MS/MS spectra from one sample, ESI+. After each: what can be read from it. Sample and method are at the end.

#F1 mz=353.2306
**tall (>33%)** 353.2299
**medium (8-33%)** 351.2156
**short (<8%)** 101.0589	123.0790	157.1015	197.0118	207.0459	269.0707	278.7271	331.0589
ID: Ion formula probably C20H33O5+. This scan alone may not settle the call. Observed at 240 s.

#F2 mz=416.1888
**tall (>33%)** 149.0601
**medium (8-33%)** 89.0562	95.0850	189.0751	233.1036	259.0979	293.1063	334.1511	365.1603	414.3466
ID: Ion formula probably C19H30NO9+. This scan alone may not settle the call. Confidence 0.66. Observed at 231 s.

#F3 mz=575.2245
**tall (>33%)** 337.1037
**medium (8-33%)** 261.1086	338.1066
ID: Fragment formulas: 337.1037 C18H18NaO5+, 261.1086 C13H18NaO4+. Ion formula probably C31H36NaO9+. Confidence 0.60. Observed at 228 s.

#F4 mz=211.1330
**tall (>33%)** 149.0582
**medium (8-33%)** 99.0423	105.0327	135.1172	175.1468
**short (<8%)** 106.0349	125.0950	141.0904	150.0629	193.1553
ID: The ion is C12H19O3+. This scan alone may not settle the call. Much of the strong signal is not assigned to this ion. Observed at 228 s.

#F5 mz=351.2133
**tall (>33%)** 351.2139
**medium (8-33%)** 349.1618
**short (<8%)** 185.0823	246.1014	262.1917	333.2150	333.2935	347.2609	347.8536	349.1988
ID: Ion formula probably C18H32NaO5+. This scan alone may not settle the call. Observed at 215 s.

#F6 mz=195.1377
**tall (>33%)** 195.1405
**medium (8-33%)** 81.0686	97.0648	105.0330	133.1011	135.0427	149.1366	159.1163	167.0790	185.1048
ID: Precursor loses 2 H2O to 159.1163. Fragments with one fitting formula: 133.1011 C10H13+, 97.0648 C6H9O+. No confident formula. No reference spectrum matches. Observed at 240 s.

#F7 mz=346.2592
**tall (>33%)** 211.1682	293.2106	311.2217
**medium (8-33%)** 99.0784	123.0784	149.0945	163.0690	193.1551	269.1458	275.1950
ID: Precursor loses H2O + NH3 to 311.2217. Main product ions: 311.2217 C18H31O4+, 293.2106 C18H29O3+, 211.1682 C13H23O2+. Ion formula probably C18H36NO5+. Observed at 221 s.

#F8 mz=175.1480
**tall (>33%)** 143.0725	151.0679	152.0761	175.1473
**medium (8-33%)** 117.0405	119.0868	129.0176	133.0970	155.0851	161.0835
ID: The ion is C13H19+. Another ion of the same compound would help confirm this. Much of the strong signal is not assigned to this ion. Observed at 226 s.

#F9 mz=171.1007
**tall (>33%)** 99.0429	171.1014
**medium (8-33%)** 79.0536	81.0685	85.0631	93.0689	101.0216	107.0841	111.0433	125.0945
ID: Precursor loses CH2O2 to 125.0945, CH2O2 + H2O to 107.0841. The ion is C9H15O3+. This scan alone may not settle the call. Observed at 235 s.

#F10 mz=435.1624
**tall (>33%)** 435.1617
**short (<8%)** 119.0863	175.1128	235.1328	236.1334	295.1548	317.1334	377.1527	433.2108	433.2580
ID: Ion formula probably C20H28NaO9+. This scan alone may not settle the call. Observed at 247 s.

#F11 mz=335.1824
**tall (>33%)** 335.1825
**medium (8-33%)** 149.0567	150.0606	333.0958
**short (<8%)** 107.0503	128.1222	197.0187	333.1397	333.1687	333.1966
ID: Ion formula probably C17H28NaO5+. Another ion of the same compound would help confirm this. Observed at 222 s.

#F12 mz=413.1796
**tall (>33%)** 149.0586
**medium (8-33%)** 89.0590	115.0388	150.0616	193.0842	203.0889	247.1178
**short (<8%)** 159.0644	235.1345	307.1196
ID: Ion formula probably C21H25N4O5+. This scan alone may not settle the call. Confidence 0.73. Observed at 246 s.

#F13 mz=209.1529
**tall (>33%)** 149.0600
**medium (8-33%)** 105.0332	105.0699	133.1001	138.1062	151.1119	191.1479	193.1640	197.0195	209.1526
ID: The ion is C13H21O2+. This scan alone may not settle the call. Much of the strong signal is not assigned to this ion. Observed at 245 s.

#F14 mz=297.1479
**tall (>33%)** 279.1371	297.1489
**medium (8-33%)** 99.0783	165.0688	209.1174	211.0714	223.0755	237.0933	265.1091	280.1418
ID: Precursor loses H2O to 279.1371. Peaks explained: 279.1371 C19H19O2+, 209.1174 C12H17O3+. The ion is C19H21O3+. Observed at 221 s.

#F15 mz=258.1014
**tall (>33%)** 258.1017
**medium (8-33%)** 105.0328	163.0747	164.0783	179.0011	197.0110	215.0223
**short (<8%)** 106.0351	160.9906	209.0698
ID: Likely calcium adduct ion: CaC10H20NO4+. Confidence 0.52. Observed at 234 s.

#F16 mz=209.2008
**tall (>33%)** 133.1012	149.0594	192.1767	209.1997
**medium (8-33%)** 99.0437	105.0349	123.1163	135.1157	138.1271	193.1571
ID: Fragments: 138.1271 C9H16N+, 135.1157 C10H15+, 123.1163 C9H15+. Ion formula probably C13H25N2+. Much of the strong signal is not assigned to this ion. Observed at 225 s.

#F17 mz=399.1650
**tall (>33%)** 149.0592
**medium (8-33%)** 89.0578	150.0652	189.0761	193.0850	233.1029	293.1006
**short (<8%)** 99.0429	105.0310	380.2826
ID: Ion formula probably C19H27O9+. This scan alone may not settle the call. Confidence 0.81. Observed at 230 s.

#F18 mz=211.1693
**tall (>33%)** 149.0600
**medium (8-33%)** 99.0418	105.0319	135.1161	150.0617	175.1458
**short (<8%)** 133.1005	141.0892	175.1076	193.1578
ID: The ion is C13H23O2+. This scan alone may not settle the call. Much of the strong signal is not assigned to this ion. Observed at 226 s.

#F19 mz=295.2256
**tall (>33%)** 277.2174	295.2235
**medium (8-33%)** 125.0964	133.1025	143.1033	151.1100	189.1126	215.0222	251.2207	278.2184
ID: Fragments with one fitting formula: 125.0964 C8H13O+. No confident formula. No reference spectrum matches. Observed at 243 s.

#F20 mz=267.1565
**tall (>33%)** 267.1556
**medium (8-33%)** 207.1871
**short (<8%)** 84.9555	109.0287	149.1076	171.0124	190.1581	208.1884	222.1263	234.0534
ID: No confident formula. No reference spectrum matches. Observed at 245 s.

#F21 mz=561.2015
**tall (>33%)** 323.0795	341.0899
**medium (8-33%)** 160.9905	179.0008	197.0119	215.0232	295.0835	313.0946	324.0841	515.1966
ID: Precursor loses CH2O2 to 515.1966. Ion formula probably C29H29F4N2O5+. This scan alone may not settle the call. Confidence 0.74. Observed at 237 s.

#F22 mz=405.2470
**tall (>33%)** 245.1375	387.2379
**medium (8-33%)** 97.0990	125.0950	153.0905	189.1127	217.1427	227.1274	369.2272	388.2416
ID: Precursor loses 2 H2O to 369.2272. Fragment formulas: 387.2379 C20H35O7+, 245.1375 C12H21O5+, 227.1274 C12H19O4+. Ion formula probably C20H37O8+. Observed at 242 s.

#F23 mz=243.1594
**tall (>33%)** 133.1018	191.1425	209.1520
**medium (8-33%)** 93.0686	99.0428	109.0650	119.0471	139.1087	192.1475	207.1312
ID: The ion is C13H23O4+. This scan alone may not settle the call. Observed at 213 s.

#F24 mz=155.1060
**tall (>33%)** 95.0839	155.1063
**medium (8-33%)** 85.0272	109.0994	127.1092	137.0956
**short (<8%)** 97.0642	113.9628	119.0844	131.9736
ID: Precursor loses H2O to 137.0956, 2 H2O to 119.0844, CH2O2 to 109.0994, C2H4O2 to 95.0839. The ion is C9H15O2+. This scan alone may not settle the call. Observed at 216 s.

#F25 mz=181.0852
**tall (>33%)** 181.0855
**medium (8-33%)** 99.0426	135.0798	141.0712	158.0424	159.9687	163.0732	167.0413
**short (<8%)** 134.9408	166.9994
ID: Precursor loses CH2O2 to 135.0798. Ion formula probably C10H13O3+. Observed at 219 s.

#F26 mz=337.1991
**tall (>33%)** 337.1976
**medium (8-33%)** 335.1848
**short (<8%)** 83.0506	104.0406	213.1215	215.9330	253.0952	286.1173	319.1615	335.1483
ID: Ion formula probably C15H25N6O3+. This scan alone may not settle the call. Observed at 215 s.

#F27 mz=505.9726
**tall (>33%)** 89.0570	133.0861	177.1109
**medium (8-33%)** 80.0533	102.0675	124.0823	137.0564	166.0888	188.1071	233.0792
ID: Fragments with one fitting formula: 133.0861 C6H13O3+. Often a marker: 133.0861 (polyethylene glycol unit); isomers are possible. No confident formula. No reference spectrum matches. Observed at 220 s.

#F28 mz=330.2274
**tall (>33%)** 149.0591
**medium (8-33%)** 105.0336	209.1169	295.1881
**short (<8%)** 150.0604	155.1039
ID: Ion formula probably C17H32NO5+. This scan alone may not settle the call. Confidence 0.86. Observed at 222 s.

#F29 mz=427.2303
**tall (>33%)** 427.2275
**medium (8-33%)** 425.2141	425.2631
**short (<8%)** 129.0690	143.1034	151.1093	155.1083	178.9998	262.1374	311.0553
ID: The ion is C20H36NaO8+. Another ion of the same compound would help confirm this. Observed at 243 s.

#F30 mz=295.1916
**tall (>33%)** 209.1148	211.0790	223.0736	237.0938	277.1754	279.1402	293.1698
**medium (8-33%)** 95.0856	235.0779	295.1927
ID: The ion is C17H27O4+. This scan alone may not settle the call. Much of the strong signal is not assigned to this ion. Observed at 221 s.

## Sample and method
Species: Homo sapiens
MS platform: maXis
Material: feces
Project: Danone fermentation study
Tags: fecal, fermentation, fermented foods
Repository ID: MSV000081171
